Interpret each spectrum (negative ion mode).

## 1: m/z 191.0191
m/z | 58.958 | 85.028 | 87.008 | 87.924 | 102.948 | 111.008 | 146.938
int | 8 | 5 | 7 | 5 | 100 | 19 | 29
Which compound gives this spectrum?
Composition C6H7O7-; not identified further. Some main peaks are unassigned, so the spectrum may be mixed. The spectrum may be mixed. Observed at 0.2 min. Energy setting: 30.

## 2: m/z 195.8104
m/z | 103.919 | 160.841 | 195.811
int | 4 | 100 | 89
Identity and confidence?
Reads as inorganic or metal-containing ion. A better scan would help confirm this. (p = 0.78). Observed at 0.2 min. Energy setting: 30.

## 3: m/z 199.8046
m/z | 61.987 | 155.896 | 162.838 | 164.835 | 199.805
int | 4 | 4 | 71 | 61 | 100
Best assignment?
Reads as inorganic or metal-containing ion. A better scan would help confirm this. (p = 0.78). Observed at 0.2 min. Energy setting: 30.

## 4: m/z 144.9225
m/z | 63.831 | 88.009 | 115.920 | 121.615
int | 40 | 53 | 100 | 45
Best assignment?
Reads as inorganic or metal-containing ion. A better scan would help confirm this. (p = 0.78). Observed at 0.2 min. Energy setting: 30.

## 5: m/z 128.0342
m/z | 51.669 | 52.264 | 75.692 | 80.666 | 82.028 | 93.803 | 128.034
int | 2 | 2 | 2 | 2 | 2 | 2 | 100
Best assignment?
Neutral losses: CH2O2 to 82.028. Tentative composition C5H6NO3-. A better scan would help confirm this. Observed at 0.3 min. Energy setting: 30.

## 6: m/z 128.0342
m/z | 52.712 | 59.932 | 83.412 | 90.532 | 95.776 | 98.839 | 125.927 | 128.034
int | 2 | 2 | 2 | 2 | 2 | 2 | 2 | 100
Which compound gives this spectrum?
Tentative composition C5H6NO3-. A better scan would help confirm this. Observed at 0.4 min. Energy setting: 30.

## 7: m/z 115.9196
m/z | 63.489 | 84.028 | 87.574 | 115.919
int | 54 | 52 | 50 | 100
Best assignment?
Reads as inorganic or metal-containing ion. A better scan would help confirm this. (p = 0.74). Observed at 0.4 min. Energy setting: 30.

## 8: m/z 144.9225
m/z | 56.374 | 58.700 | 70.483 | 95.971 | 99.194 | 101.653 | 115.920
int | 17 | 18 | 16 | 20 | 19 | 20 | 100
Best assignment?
Reads as inorganic or metal-containing ion. A better scan would help confirm this. (p = 0.74). Observed at 0.4 min. Energy setting: 30.

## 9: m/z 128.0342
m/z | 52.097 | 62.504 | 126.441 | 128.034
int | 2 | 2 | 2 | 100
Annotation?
Tentative composition C5H6NO3-. A better scan would help confirm this. Observed at 0.4 min. Energy setting: 30.

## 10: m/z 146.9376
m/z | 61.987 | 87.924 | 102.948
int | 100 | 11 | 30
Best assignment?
Reads as inorganic or metal-containing ion. (p = 0.80) The spectrum may be mixed. Observed at 0.4 min. Energy setting: 30.

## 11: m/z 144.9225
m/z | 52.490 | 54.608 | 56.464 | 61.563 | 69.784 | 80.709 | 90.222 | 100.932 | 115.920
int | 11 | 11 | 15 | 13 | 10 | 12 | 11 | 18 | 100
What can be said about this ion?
Reads as inorganic or metal-containing ion. (p = 0.80). Observed at 0.5 min. Energy setting: 30.

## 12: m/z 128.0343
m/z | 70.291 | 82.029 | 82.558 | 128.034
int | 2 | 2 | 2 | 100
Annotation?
Neutral losses: CH2O2 to 82.029. Tentative composition C5H6NO3-. A better scan would help confirm this. Observed at 0.5 min. Energy setting: 30.

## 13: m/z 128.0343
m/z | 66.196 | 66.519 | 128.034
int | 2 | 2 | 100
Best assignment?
Tentative composition C5H6NO3-. A better scan would help confirm this. Observed at 0.5 min. Energy setting: 30.

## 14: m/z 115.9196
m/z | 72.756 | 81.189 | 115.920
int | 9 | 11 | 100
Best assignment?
Reads as inorganic or metal-containing ion. A better scan would help confirm this. (p = 0.75). Observed at 0.6 min. Energy setting: 30.

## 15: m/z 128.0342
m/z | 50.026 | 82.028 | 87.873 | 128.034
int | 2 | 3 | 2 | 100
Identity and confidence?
Neutral losses: CH2O2 to 82.028. Tentative composition C5H6NO3-. A better scan would help confirm this. Observed at 0.6 min. Energy setting: 30.

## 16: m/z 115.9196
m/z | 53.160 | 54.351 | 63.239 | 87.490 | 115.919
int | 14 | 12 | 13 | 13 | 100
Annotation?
Reads as inorganic or metal-containing ion. A better scan would help confirm this. (p = 0.74). Observed at 0.6 min. Energy setting: 30.

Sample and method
Species: Arabidopsis thaliana
Mass spectrometer: Thermo Q Exactive HF hybrid Orbitrap
Method: HILIC amide, negative mode
Material: plant tissue
Data set: Arabidopsis Nit1 knockout metabolomics
